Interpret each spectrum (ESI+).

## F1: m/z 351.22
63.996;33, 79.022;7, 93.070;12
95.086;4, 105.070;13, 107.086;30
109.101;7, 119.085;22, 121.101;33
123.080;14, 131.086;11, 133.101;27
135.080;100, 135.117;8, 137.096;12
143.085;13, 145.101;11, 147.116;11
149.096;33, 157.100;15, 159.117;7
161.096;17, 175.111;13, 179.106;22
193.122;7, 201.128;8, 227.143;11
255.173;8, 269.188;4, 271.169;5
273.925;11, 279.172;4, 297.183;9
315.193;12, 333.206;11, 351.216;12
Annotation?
By mass alone: 159.117 C12H15+, 149.096 C10H13O+, 143.085 C11H11+, 137.096 C9H13O+, 135.117 C10H15+, 135.080 C9H11O+, 133.101 C10H13+, 131.086 C10H11+, 123.080 C8H11O+, 119.085 C9H11+, 109.101 C8H13+, 107.086 C8H11+, 105.070 C8H9+, 93.070 C7H9+. RT 171 s.

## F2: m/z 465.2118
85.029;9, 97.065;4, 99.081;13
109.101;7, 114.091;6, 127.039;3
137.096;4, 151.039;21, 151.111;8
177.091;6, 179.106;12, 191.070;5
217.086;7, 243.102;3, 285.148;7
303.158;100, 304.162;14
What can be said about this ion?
By mass alone: 114.091 C6H12NO+, 109.101 C8H13+, 99.081 C6H11O+, 85.029 C4H5O2+. RT 171 s.

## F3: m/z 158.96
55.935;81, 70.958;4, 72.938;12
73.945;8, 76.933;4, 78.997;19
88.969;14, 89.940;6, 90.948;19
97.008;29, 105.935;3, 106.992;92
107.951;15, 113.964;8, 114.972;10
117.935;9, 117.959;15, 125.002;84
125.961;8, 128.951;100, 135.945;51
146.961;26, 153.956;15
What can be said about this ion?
Likely inorganic or metal-containing ion. Confidence 0.80. RT 171 s.

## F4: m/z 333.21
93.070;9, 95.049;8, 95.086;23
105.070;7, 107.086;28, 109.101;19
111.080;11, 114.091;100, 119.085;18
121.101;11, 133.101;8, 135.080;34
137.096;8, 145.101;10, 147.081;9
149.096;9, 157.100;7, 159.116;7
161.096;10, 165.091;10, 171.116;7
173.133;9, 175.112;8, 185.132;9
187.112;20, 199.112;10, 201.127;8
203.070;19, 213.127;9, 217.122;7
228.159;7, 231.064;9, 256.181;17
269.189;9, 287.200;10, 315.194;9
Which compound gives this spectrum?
By mass alone: 173.133 C13H17+, 145.101 C11H13+, 133.101 C10H13+, 119.085 C9H11+, 114.091 C6H12NO+, 111.080 C7H11O+, 109.101 C8H13+, 107.086 C8H11+, 105.070 C8H9+, 95.086 C7H11+, 95.049 C6H7O+, 93.070 C7H9+. RT 172 s.

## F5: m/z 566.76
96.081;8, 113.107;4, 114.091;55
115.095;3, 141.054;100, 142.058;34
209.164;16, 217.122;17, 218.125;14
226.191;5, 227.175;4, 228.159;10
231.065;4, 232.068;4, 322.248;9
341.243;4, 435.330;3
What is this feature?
By mass alone: 141.054 C7H9O3+, 114.091 C6H12NO+, 96.081 C6H10N+. RT 173 s.

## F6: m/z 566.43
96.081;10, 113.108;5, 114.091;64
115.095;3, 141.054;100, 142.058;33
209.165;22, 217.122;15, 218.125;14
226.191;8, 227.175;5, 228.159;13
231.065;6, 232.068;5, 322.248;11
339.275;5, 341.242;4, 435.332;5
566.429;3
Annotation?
By mass alone: 141.054 C7H9O3+, 114.091 C6H12NO+, 113.108 C6H13N2+, 96.081 C6H10N+. RT 173 s.

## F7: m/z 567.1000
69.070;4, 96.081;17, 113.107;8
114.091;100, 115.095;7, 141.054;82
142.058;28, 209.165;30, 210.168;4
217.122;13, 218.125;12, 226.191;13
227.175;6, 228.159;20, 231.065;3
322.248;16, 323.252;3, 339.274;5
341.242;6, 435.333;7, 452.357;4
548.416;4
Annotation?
By mass alone: 141.054 C7H9O3+, 114.091 C6H12NO+, 113.107 C6H13N2+, 96.081 C6H10N+. RT 174 s.

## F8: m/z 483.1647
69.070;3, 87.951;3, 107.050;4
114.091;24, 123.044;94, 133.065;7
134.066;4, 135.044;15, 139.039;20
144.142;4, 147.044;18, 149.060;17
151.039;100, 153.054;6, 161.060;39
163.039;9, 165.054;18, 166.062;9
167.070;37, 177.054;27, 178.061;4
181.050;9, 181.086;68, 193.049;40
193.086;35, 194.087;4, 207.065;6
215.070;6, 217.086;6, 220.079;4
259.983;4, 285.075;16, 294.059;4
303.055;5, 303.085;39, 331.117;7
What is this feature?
By mass alone: 151.039 C8H7O3+, 139.039 C7H7O3+, 133.065 C9H9O+, 123.044 C7H7O2+, 114.091 C6H12NO+. RT 174 s.

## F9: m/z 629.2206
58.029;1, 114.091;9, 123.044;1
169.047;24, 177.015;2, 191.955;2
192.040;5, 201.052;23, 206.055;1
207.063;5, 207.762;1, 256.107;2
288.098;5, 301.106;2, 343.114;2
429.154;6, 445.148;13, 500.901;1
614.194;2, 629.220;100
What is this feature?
By mass alone: 123.044 C7H7O2+, 114.091 C6H12NO+. RT 176 s.

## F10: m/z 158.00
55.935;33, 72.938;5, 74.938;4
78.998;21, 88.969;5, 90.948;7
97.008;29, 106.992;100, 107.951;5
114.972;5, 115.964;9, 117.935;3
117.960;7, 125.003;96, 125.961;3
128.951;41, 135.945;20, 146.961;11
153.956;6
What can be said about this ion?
Likely inorganic or metal-containing ion. Confidence 0.80. RT 176 s.

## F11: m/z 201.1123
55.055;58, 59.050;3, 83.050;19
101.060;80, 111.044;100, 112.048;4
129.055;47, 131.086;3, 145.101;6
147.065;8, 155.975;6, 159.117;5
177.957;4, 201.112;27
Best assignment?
The ion at 101.060 would be the monomer if this is a proton-bound dimer. By mass alone: 147.065 C6H11O4+, 129.055 C6H9O3+, 111.044 C6H7O2+, 101.060 C5H9O2+, 83.050 C5H7O+. RT 177 s.

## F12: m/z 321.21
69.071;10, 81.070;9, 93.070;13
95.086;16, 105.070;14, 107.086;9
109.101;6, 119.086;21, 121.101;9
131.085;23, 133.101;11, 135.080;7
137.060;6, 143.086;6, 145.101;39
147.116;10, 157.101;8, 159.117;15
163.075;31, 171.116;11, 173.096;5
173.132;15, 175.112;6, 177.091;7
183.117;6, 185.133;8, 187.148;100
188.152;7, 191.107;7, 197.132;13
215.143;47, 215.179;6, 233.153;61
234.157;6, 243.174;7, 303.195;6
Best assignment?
By mass alone: 173.132 C13H17+, 159.117 C12H15+, 157.101 C12H13+, 145.101 C11H13+, 143.086 C11H11+, 133.101 C10H13+, 131.085 C10H11+, 119.086 C9H11+, 109.101 C8H13+, 107.086 C8H11+, 105.070 C8H9+, 95.086 C7H11+, 93.070 C7H9+, 81.070 C6H9+, 69.071 C5H9+. RT 178 s.

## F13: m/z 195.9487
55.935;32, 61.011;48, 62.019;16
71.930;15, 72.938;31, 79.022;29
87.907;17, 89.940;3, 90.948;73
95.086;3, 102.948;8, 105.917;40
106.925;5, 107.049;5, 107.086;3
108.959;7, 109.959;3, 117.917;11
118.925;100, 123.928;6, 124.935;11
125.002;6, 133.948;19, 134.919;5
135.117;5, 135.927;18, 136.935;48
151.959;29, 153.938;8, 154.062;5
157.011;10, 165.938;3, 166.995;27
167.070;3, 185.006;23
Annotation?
Likely inorganic or metal-containing ion. Confidence 0.80. RT 179 s.

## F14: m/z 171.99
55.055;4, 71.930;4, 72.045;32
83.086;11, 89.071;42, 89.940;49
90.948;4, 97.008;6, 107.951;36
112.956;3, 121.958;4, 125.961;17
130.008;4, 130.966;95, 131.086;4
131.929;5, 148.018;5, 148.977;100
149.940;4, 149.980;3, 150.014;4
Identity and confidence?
Likely inorganic or metal-containing ion. Confidence 0.80. RT 180 s.

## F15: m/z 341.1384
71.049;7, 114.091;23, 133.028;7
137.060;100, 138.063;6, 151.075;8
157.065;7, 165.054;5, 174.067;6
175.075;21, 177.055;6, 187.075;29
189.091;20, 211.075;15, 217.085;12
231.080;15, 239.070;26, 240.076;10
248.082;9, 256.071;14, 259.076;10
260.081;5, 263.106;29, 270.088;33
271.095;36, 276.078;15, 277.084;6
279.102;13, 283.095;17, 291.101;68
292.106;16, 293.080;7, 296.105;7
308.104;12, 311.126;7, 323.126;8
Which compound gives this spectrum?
By mass alone: 114.091 C6H12NO+, 71.049 C4H7O+. RT 181 s.

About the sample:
Species: Euphorbiaceae
Instrument: Q-Exactive Plus
Preparation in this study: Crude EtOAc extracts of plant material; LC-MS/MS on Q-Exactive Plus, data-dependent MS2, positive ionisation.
Setting: New Caledonia
Method: Q-Exactive Plus, ddMS2, positive mode
Extract: ethyl acetate
Material: plant crude extract
Title: New Caledonian Euphorbiaceae part2
Accession: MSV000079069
